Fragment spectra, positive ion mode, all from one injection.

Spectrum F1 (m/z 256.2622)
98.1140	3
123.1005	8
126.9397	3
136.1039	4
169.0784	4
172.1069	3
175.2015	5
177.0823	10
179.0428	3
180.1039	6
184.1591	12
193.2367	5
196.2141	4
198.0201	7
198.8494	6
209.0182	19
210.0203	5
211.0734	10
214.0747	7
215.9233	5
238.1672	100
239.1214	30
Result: Ion formula probably C16H34NO+. Much of the strong signal is not assigned to this ion. It comes off at 401 s.

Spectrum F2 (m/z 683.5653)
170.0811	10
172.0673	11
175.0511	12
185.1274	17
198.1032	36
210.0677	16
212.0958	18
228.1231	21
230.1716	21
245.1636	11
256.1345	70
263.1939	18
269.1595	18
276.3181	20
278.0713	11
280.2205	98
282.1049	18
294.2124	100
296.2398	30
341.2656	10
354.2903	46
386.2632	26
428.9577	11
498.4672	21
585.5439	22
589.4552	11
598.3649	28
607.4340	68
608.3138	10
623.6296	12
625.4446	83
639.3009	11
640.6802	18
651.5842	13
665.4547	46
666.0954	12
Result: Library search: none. Formula: undetermined. By mass alone: 170.0811 C8H12NO3+. It comes off at 1042 s.

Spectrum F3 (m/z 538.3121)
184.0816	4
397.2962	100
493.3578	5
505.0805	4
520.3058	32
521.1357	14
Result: Probably PE 20:1;O, C25H48NO9P, as [M+H]+. A better scan would help confirm this. It comes off at 1124 s.

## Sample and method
Species: Mus musculus
Acquired on: LTQ Orbitrap Velos
Study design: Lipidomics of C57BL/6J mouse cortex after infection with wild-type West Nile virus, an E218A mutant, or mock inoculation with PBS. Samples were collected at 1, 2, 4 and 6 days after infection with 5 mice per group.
Sample: time: 1 days; method: LC-MS/MS lipidomics, positive mode, C18 150 mm; extract: MPLEx chloroform/methanol, lipid phase; material: brain cortex; treatment: wild-type West Nile virus; strain: C57BL/6J
Data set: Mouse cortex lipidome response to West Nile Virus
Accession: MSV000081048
